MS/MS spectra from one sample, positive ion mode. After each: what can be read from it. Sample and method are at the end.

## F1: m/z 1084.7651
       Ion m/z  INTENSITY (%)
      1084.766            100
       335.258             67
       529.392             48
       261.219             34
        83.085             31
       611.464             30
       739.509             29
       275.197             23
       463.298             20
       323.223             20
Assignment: Fragments with one fitting formula: 83.085 C6H11+. No confident formula. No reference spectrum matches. RT = 454 s

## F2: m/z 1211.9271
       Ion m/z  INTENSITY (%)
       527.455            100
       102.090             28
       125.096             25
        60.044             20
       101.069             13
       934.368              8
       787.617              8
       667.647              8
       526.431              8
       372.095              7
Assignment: Fragments with one fitting formula: 125.096 C8H13O+, 60.044 C2H6NO+. No confident formula. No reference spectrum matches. RT = 476 s

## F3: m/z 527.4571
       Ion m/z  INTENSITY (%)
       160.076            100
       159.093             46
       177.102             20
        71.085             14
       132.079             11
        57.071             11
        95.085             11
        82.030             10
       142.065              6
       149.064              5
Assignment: [M+H]+ of C34H58N2O2; a weak lead is N-lignoceroyl-5-hydroxytryptamide, CCCCCCCCCCCCCCCCCCCCCCCC(=O)NCCc1c[nH]c2ccc(O)cc12 or something close to it. A better scan would help confirm this. Estimated probability 0.54. RT = 477 s.
Chance of each structure for C34H58N2O2 [M+H]+: 16% N-lignoceroyl-5-hydroxytryptamide, CCCCCCCCCCCCCCCCCCCCCCCC(=O)NCCc1c[nH]c2ccc(O)cc12 | 84% something else
Peak assignments: 177.102 C10H13N2O+ | 160.076 C10H10NO+ | 142.065 C10H8N+ | 95.085 C7H11+ | 71.085 C5H11+

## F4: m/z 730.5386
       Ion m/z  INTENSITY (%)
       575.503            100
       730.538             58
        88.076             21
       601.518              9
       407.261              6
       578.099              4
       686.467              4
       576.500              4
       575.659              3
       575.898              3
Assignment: [M+H]+ of C40H76NO8P; a weak lead is PE-NMe(20:1(11Z)/14:1(9Z)), CCCCC=CCCCCCCCC(=O)OC(COC(=O)CCCCCCCCCC=CCCCCCCCC)COP(=O)(O)OCCNC or something close to it. Likely class: Glycerophospholipids. Estimated probability 0.52. RT = 528 s.
Chance of each structure for C40H76NO8P [M+H]+: 9% PE-NMe(18:1(9Z)/16:1(9Z)), CCCCCCC=CCCCCCCCC(=O)OC(COC(=O)CCCCCCCC=CCCCCCCCC)COP(=O)(O)OCCNC | 7% PE-NMe(16:1(9Z)/18:1(11Z)), CCCCCCC=CCCCCCCCCCC(=O)OC(COC(=O)CCCCCCCC=CCCCCCC)COP(=O)(O)OCCNC | 6% PE-NMe(20:1(11Z)/14:1(9Z)), CCCCC=CCCCCCCCC(=O)OC(COC(=O)CCCCCCCCCC=CCCCCCCCC)COP(=O)(O)OCCNC | 4% PE-NMe(14:0/20:2(11Z,14Z)), CCCCCC=CCC=CCCCCCCCCCC(=O)OC(COC(=O)CCCCCCCCCCCCC)COP(=O)(O)OCCNC | 74% something else
Peak assignments: 730.538 precursor | 601.518 C39H69O4+ | 575.503 C37H67O4+ | 88.076 C4H10NO+

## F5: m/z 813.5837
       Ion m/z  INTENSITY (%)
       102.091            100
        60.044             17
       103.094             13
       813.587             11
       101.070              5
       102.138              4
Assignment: Fragments with one fitting formula: 102.091 C5H12NO+, 101.070 C4H9N2O+. No confident formula. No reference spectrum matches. RT = 582 s

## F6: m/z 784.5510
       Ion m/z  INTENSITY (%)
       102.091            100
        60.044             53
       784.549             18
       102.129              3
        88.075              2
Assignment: Tentative composition C43H79NO9P+. RT = 585 s.
Peak assignments: 784.549 precursor | 102.091 C5H12NO+ | 60.044 C2H6NO+

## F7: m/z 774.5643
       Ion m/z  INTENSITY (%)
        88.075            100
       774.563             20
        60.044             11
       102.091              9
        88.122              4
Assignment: Likely the lipid PS 36:0 (C42H82NO10P, [M+H-H2O]+). A better scan would help confirm this. Estimated probability 0.75. RT = 586 s.
Peak assignments: 774.563 precursor | 102.091 C5H12NO+ | 88.075 C4H10NO+ | 60.044 C2H6NO+

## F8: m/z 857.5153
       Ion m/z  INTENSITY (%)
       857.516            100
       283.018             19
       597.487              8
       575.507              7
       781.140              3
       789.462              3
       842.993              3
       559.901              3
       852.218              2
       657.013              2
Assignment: C43H79NaO13P+; most likely C43H79O13P as [M+Na]+. No structure assigned. Likely class: Glycerophospholipids. Estimated probability 0.77. RT = 590 s.
Peak assignments: 857.516 precursor | 597.487 C39H65O4+ | 283.018 C6H13NaO9P+

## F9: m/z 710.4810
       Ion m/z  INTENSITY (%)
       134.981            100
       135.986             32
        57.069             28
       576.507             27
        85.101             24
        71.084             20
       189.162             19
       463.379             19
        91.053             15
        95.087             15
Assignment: Likely CCCCCC=CCC=CCCCCCCCC(=O)OC(COC(=O)CCCCCCCCCCCCCCC)COP(=O)(O)OC or a close isomer (C38H71O8P, [M+Na]+). Likely class: Glycerophospholipids. The selected precursor is its M+1 isotope peak. Estimated probability 0.86. RT = 591 s

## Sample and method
Species: Thapsia garganica
Preparation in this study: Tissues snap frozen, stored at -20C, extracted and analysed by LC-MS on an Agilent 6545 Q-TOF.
Dataset: Thapsia Chemical Defense
Repository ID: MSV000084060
